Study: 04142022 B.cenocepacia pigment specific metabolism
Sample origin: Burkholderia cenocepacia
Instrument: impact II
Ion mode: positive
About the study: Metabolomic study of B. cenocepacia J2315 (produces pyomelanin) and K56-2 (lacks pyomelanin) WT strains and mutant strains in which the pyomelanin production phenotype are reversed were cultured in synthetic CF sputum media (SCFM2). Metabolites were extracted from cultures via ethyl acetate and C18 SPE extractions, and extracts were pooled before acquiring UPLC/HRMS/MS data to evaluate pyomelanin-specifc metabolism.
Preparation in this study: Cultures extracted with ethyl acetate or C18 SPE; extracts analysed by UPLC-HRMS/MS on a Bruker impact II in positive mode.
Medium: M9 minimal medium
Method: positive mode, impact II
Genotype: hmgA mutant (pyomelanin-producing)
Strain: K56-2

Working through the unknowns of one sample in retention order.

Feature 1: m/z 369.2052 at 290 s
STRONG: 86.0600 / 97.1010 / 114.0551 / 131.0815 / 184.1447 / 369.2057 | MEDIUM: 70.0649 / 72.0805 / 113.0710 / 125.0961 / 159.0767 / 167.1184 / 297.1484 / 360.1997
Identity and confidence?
Low-mass fragments fit 167.1184 C9H15N2O+, 159.0767 C6H11N2O3+, 125.0961 C8H13O+, 114.0551 C5H8NO2+, 113.0710 C5H9N2O+, 97.1010 C7H13+, 86.0600 C4H8NO+, 72.0805 C4H10N+, 70.0649 C4H8N+. Commonly read as 70.0649 (proline immonium), though other structures fit. No formula scored well. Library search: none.

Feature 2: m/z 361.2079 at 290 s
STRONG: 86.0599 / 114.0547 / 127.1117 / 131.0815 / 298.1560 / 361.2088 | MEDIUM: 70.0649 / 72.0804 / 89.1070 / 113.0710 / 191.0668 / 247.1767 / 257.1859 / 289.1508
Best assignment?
Tentative composition C15H29N4O6+. The call may need more than this one scan. Estimated probability 0.78.
Possible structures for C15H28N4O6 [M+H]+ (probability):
- Ile-Gln-Thr, CCC(C)C(N)C(=O)NC(CCC(N)=O)C(=O)NC(C(=O)O)C(C)O (0.17)
- Leu-Gln-Thr, CC(C)CC(N)C(=O)NC(CCC(N)=O)C(=O)NC(C(=O)O)C(C)O (0.05)
- other (0.78)
Peaks:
- m/z 70.0649 C4H8N+
- m/z 72.0804 C4H10N+
- m/z 86.0599 C4H8NO+
- m/z 89.1070 C4H13N2+
- m/z 113.0710 C5H9N2O+
- m/z 114.0547 C5H8NO2+
- m/z 127.1117 C8H15O+
- m/z 191.0668 C6H11N2O5+ (C9H18N2O lost)
- m/z 247.1767 C10H23N4O3+ (C5H6O3 lost)
- m/z 257.1859 C13H25N2O3+ (C2H4N2O3 lost)
- m/z 289.1508 C11H21N4O5+ (C4H8O lost)
- m/z 361.2088 C15H29N4O6+ precursor

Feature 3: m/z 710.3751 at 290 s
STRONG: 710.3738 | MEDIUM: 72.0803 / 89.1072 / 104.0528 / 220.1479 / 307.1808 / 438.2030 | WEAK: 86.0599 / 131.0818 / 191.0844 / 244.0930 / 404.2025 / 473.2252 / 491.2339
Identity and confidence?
Likely formula C29H55N7O11S ([M+H]+, ion C29H56N7O11S+). Estimated probability 0.76.
Peaks:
- m/z 72.0803 C4H10N+
- m/z 86.0599 C4H8NO+
- m/z 89.1072 C4H13N2+
- m/z 104.0528 C4H10NS+
- m/z 191.0844 C7H15N2O2S+
- m/z 220.1479 C9H22N3OS+
- m/z 244.0930 C9H14N3O5+
- m/z 404.2025 C17H30N3O8+
- m/z 473.2252 C20H33N4O9+
- m/z 491.2339 C20H35N4O10+
- m/z 710.3738 C29H56N7O11S+ precursor

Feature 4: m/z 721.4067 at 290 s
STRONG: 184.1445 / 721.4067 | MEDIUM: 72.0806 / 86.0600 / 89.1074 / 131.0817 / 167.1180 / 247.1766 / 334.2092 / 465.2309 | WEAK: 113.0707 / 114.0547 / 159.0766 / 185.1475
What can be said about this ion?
Low-mass fragments fit 167.1180 C9H15N2O+, 159.0766 C6H11N2O3+, 114.0547 C5H8NO2+, 113.0707 C5H9N2O+, 89.1074 C4H13N2+, 86.0600 C4H8NO+, 72.0806 C4H10N+. No formula scored well. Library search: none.

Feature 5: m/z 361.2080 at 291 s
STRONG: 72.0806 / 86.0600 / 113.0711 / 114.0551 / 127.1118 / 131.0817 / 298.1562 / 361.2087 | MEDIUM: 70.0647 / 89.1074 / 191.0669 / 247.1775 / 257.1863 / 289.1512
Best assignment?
Tentative composition C15H29N4O6+. The call may need more than this one scan. Estimated probability 0.73.
Possible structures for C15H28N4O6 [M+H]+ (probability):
- Ile-Gln-Thr, CCC(C)C(N)C(=O)NC(CCC(N)=O)C(=O)NC(C(=O)O)C(C)O (0.15)
- Leu-Gln-Thr, CC(C)CC(N)C(=O)NC(CCC(N)=O)C(=O)NC(C(=O)O)C(C)O (0.05)
- other (0.80)
Peaks:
- m/z 70.0647 C4H8N+
- m/z 72.0806 C4H10N+
- m/z 86.0600 C4H8NO+
- m/z 89.1074 C4H13N2+
- m/z 113.0711 C5H9N2O+
- m/z 114.0551 C5H8NO2+
- m/z 127.1118 C8H15O+
- m/z 191.0669 C6H11N2O5+ (C9H18N2O lost)
- m/z 257.1863 C13H25N2O3+ (C2H4N2O3 lost)
- m/z 289.1512 C11H21N4O5+ (C4H8O lost)
- m/z 361.2087 C15H29N4O6+ precursor

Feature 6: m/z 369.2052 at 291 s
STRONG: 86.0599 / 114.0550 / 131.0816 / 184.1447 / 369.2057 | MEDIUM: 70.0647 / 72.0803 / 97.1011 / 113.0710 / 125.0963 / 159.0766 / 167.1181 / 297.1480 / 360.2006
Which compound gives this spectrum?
Low-mass fragments fit 167.1181 C9H15N2O+, 159.0766 C6H11N2O3+, 125.0963 C8H13O+, 114.0550 C5H8NO2+, 113.0710 C5H9N2O+, 97.1011 C7H13+, 86.0599 C4H8NO+, 72.0803 C4H10N+, 70.0647 C4H8N+. Commonly read as 70.0647 (proline immonium), though other structures fit. No formula scored well. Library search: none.

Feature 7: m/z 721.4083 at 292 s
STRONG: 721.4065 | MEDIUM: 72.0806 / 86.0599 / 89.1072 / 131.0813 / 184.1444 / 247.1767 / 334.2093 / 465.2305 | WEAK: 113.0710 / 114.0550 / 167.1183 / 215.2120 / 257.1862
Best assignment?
Tentative composition C30H57N8O12+. Estimated probability 0.61.
Peaks:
- m/z 72.0806 C4H10N+
- m/z 86.0599 C4H8NO+
- m/z 89.1072 C4H13N2+
- m/z 113.0710 C5H9N2O+
- m/z 114.0550 C5H8NO2+
- m/z 167.1183 C9H15N2O+
- m/z 184.1444 C9H18N3O+
- m/z 215.2120 C12H27N2O+
- m/z 247.1767 C10H23N4O3+
- m/z 257.1862 C13H25N2O3+
- m/z 334.2093 C13H28N5O5+
- m/z 465.2305 C17H33N6O9+
- m/z 721.4065 C30H57N8O12+ precursor

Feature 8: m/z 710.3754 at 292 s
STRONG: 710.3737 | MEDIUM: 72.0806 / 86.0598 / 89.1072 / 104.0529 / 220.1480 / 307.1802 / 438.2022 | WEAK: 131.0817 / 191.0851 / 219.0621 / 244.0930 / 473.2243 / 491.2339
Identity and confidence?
Likely formula C29H55N7O11S ([M+H]+, ion C29H56N7O11S+). Estimated probability 0.75.
Peaks:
- m/z 72.0806 C4H10N+
- m/z 86.0598 C4H8NO+
- m/z 89.1072 C4H13N2+
- m/z 104.0529 C4H10NS+
- m/z 220.1480 C9H22N3OS+
- m/z 244.0930 C9H14N3O5+
- m/z 438.2022 C16H32N5O7S+
- m/z 473.2243 C20H33N4O9+
- m/z 491.2339 C20H35N4O10+
- m/z 710.3737 C29H56N7O11S+ precursor

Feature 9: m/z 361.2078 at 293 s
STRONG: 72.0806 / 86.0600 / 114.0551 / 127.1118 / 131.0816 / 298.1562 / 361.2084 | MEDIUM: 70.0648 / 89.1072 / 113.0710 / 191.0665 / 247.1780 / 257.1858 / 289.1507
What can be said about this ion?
Tentative composition C15H29N4O6+. The call may need more than this one scan. Estimated probability 0.71.
Possible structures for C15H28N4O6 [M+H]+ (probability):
- Ile-Gln-Thr, CCC(C)C(N)C(=O)NC(CCC(N)=O)C(=O)NC(C(=O)O)C(C)O (0.15)
- Leu-Gln-Thr, CC(C)CC(N)C(=O)NC(CCC(N)=O)C(=O)NC(C(=O)O)C(C)O (0.05)
- other (0.80)
Peaks:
- m/z 70.0648 C4H8N+
- m/z 72.0806 C4H10N+
- m/z 86.0600 C4H8NO+
- m/z 89.1072 C4H13N2+
- m/z 113.0710 C5H9N2O+
- m/z 114.0551 C5H8NO2+
- m/z 127.1118 C8H15O+
- m/z 191.0665 C6H11N2O5+ (C9H18N2O lost)
- m/z 257.1858 C13H25N2O3+ (C2H4N2O3 lost)
- m/z 289.1507 C11H21N4O5+ (C4H8O lost)
- m/z 361.2084 C15H29N4O6+ precursor

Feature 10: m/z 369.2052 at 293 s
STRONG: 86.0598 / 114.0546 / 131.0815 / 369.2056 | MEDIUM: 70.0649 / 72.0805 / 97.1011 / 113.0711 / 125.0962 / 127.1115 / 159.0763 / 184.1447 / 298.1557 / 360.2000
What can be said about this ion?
Low-mass fragments fit 159.0763 C6H11N2O3+, 127.1115 C8H15O+, 125.0962 C8H13O+, 114.0546 C5H8NO2+, 113.0711 C5H9N2O+, 97.1011 C7H13+, 86.0598 C4H8NO+, 72.0805 C4H10N+, 70.0649 C4H8N+. Commonly read as 70.0649 (proline immonium), though other structures fit. No formula scored well. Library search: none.

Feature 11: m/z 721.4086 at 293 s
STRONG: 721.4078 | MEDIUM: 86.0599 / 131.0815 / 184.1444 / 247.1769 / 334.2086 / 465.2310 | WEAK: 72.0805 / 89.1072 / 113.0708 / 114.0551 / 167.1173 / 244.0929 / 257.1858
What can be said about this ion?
Tentative composition C30H57N8O12+. Estimated probability 0.61.
Peaks:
- m/z 72.0805 C4H10N+
- m/z 86.0599 C4H8NO+
- m/z 89.1072 C4H13N2+
- m/z 113.0708 C5H9N2O+
- m/z 114.0551 C5H8NO2+
- m/z 167.1173 C9H15N2O+
- m/z 184.1444 C9H18N3O+
- m/z 244.0929 C9H14N3O5+
- m/z 247.1769 C10H23N4O3+
- m/z 257.1858 C13H25N2O3+
- m/z 334.2086 C13H28N5O5+
- m/z 465.2310 C17H33N6O9+
- m/z 721.4078 C30H57N8O12+ precursor

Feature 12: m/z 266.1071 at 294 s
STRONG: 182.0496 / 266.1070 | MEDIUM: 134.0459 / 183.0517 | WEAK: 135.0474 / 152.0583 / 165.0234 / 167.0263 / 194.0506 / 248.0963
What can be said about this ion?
Likely CSc1nc(NCC=C(C)CO)c2[nH]cnc2n1 (C11H15N5OS, [M+H]+). Class: Imidazopyrimidines. Estimated probability 0.73.
Possible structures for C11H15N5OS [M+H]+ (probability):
- CSc1nc(NCC=C(C)CO)c2[nH]cnc2n1 (0.73)
- other (0.27)
Peaks:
- m/z 134.0459 C5H4N5+ (C6H12OS lost)
- m/z 165.0234 C6H5N4S+ (piece *c1nc(SC)nc2nc[nH]c12)
- m/z 182.0496 C6H8N5S+ (piece *Nc1nc(SC)nc2nc[nH]c12)
- m/z 248.0963 C11H14N5S+ (H2O lost)
- m/z 266.1070 C11H16N5OS+ precursor

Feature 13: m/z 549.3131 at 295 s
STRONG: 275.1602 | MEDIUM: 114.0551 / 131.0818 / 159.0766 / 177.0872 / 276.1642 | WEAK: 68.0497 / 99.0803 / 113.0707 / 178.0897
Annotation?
Possibly a dimer of the ion at 275.1602. Low-mass fragments fit 159.0766 C6H11N2O3+, 114.0551 C5H8NO2+. No formula scored well. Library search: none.

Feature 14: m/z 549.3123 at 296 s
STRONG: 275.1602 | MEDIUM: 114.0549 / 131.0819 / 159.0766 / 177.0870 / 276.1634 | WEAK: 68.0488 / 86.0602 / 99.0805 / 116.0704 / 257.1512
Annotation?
Possibly a dimer of the ion at 275.1602. Low-mass fragments fit 159.0766 C6H11N2O3+, 114.0549 C5H8NO2+. No formula scored well. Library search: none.

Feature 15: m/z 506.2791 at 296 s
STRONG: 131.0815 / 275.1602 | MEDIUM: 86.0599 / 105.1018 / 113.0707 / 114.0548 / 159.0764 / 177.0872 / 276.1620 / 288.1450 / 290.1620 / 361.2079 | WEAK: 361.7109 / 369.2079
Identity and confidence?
Low-mass fragments fit 159.0764 C6H11N2O3+, 114.0548 C5H8NO2+, 113.0707 C5H9N2O+, 105.1018 C4H13N2O+, 86.0599 C4H8NO+. No formula scored well. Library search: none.

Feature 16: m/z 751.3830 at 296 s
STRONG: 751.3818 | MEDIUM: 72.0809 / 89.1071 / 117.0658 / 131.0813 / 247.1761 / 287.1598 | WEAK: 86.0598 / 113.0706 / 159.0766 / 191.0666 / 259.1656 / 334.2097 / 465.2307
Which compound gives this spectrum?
Low-mass fragments fit 159.0766 C6H11N2O3+, 117.0658 C4H9N2O2+, 113.0706 C5H9N2O+, 89.1071 C4H13N2+, 86.0598 C4H8NO+, 72.0809 C4H10N+. No formula scored well. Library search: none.

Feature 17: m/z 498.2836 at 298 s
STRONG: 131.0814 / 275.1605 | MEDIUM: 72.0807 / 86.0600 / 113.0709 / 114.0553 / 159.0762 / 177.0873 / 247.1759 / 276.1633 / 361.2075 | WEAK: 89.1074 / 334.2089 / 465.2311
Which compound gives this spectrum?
Low-mass fragments fit 159.0762 C6H11N2O3+, 114.0553 C5H8NO2+, 113.0709 C5H9N2O+, 89.1074 C4H13N2+, 86.0600 C4H8NO+, 72.0807 C4H10N+. No formula scored well. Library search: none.

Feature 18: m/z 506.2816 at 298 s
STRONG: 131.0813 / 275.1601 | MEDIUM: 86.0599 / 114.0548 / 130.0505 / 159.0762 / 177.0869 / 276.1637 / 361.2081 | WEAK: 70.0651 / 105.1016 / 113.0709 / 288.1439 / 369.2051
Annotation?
Low-mass fragments fit 159.0762 C6H11N2O3+, 114.0548 C5H8NO2+, 113.0709 C5H9N2O+, 86.0599 C4H8NO+, 70.0651 C4H8N+. Ranked ion formulas (unconfirmed): C21H40N5O9+ (score 0.10, explains 77%). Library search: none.

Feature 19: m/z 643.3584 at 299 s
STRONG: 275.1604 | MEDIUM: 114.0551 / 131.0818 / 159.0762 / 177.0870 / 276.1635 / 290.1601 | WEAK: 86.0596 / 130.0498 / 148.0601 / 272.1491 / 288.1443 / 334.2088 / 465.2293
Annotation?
Low-mass fragments fit 159.0762 C6H11N2O3+, 130.0498 C5H8NO3+, 114.0551 C5H8NO2+. No formula scored well. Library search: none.

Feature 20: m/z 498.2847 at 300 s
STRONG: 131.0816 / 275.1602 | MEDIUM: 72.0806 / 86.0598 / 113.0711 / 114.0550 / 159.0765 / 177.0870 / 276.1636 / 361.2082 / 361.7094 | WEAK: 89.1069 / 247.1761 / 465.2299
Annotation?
Low-mass fragments fit 159.0765 C6H11N2O3+, 114.0550 C5H8NO2+, 113.0711 C5H9N2O+, 89.1069 C4H13N2+, 86.0598 C4H8NO+, 72.0806 C4H10N+. No formula scored well. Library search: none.

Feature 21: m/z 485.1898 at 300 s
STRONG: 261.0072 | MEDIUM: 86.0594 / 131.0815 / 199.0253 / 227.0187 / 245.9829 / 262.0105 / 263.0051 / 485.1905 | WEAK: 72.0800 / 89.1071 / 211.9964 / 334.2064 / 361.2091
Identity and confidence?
Low-mass fragments fit 89.1071 C4H13N2+. No formula scored well. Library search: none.

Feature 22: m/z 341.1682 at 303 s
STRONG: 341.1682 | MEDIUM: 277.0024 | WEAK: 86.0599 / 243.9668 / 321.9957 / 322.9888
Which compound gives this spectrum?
The ion is C14H26N2NaO6+. Another ion of the same compound would help confirm this.

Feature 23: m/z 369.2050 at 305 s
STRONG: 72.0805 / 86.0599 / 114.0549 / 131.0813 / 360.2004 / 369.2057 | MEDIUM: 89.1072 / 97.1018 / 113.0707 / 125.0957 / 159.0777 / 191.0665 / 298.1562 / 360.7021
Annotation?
Low-mass fragments fit 125.0957 C8H13O+, 114.0549 C5H8NO2+, 113.0707 C5H9N2O+, 89.1072 C4H13N2+, 86.0599 C4H8NO+, 72.0805 C4H10N+. No formula scored well. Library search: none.

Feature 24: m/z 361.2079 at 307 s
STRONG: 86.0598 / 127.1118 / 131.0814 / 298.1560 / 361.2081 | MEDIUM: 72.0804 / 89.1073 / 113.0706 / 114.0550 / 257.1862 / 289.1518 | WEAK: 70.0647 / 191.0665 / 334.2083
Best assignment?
Tentative composition C15H29N4O6+. The call may need more than this one scan. Estimated probability 0.72.
Possible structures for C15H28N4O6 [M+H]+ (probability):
- Ile-Gln-Thr, CCC(C)C(N)C(=O)NC(CCC(N)=O)C(=O)NC(C(=O)O)C(C)O (0.15)
- Leu-Gln-Thr, CC(C)CC(N)C(=O)NC(CCC(N)=O)C(=O)NC(C(=O)O)C(C)O (0.05)
- other (0.80)
Peaks:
- m/z 70.0647 C4H8N+
- m/z 72.0804 C4H10N+
- m/z 86.0598 C4H8NO+
- m/z 89.1073 C4H13N2+
- m/z 113.0706 C5H9N2O+
- m/z 114.0550 C5H8NO2+
- m/z 127.1118 C8H15O+
- m/z 191.0665 C6H11N2O5+ (C9H18N2O lost)
- m/z 257.1862 C13H25N2O3+ (C2H4N2O3 lost)
- m/z 361.2081 C15H29N4O6+ precursor

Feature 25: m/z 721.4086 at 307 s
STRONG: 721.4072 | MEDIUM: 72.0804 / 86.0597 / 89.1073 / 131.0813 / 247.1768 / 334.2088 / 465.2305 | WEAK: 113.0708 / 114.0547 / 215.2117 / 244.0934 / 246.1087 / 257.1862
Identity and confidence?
Tentative composition C30H57N8O12+. Estimated probability 0.61.
Peaks:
- m/z 72.0804 C4H10N+
- m/z 86.0597 C4H8NO+
- m/z 89.1073 C4H13N2+
- m/z 113.0708 C5H9N2O+
- m/z 114.0547 C5H8NO2+
- m/z 215.2117 C12H27N2O+
- m/z 246.1087 C9H16N3O5+
- m/z 247.1768 C10H23N4O3+
- m/z 257.1862 C13H25N2O3+
- m/z 334.2088 C13H28N5O5+
- m/z 465.2305 C17H33N6O9+
- m/z 721.4072 C30H57N8O12+ precursor

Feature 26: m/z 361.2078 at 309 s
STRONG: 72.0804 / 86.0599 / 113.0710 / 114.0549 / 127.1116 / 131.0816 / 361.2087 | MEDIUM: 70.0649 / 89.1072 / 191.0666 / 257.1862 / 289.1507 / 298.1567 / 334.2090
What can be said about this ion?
Tentative composition C15H29N4O6+. The call may need more than this one scan. Estimated probability 0.58.
Possible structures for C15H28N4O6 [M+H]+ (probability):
- Ile-Gln-Thr, CCC(C)C(N)C(=O)NC(CCC(N)=O)C(=O)NC(C(=O)O)C(C)O (0.13)
- Leu-Gln-Thr, CC(C)CC(N)C(=O)NC(CCC(N)=O)C(=O)NC(C(=O)O)C(C)O (0.04)
- other (0.83)
Peaks:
- m/z 70.0649 C4H8N+
- m/z 72.0804 C4H10N+
- m/z 86.0599 C4H8NO+
- m/z 89.1072 C4H13N2+
- m/z 113.0710 C5H9N2O+
- m/z 114.0549 C5H8NO2+
- m/z 127.1116 C8H15O+
- m/z 191.0666 C6H11N2O5+ (C9H18N2O lost)
- m/z 257.1862 C13H25N2O3+ (C2H4N2O3 lost)
- m/z 289.1507 C11H21N4O5+ (C4H8O lost)
- m/z 361.2087 C15H29N4O6+ precursor

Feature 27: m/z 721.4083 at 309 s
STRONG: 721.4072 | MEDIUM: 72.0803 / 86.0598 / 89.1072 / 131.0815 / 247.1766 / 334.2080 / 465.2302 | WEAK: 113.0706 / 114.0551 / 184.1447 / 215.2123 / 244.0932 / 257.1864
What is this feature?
Tentative composition C30H57N8O12+. Estimated probability 0.61.
Peaks:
- m/z 72.0803 C4H10N+
- m/z 86.0598 C4H8NO+
- m/z 89.1072 C4H13N2+
- m/z 113.0706 C5H9N2O+
- m/z 114.0551 C5H8NO2+
- m/z 184.1447 C9H18N3O+
- m/z 215.2123 C12H27N2O+
- m/z 247.1766 C10H23N4O3+
- m/z 257.1864 C13H25N2O3+
- m/z 334.2080 C13H28N5O5+
- m/z 465.2302 C17H33N6O9+
- m/z 721.4072 C30H57N8O12+ precursor

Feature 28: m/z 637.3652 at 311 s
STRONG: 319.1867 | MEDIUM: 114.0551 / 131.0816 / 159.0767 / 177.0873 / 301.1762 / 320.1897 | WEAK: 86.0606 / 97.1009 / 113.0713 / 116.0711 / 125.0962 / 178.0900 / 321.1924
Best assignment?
Tentative composition C28H53N4O12+. Estimated probability 0.78.
Peaks:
- m/z 114.0551 C5H8NO2+
- m/z 159.0767 C6H11N2O3+
- m/z 177.0873 C6H13N2O4+
- m/z 301.1762 C14H25N2O5+
- m/z 319.1867 C14H27N2O6+

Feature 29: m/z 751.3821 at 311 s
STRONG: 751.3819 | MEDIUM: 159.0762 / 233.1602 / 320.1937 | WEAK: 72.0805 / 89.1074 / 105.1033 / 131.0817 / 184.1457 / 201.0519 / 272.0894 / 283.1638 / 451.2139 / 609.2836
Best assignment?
Likely formula C30H54N8O14 ([M+H]+, ion C30H55N8O14+). Estimated probability 0.72.
Peaks:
- m/z 72.0805 C4H10N+
- m/z 89.1074 C4H13N2+
- m/z 159.0762 C6H11N2O3+
- m/z 201.0519 C8H5N6O+
- m/z 233.1602 C9H21N4O3+
- m/z 272.0894 C11H10N7O2+
- m/z 283.1638 C12H21N5O3+•
- m/z 320.1937 C12H26N5O5+
- m/z 609.2836 C22H41N8O12+ (C8H14O2 lost)
- m/z 751.3819 C30H55N8O14+ precursor
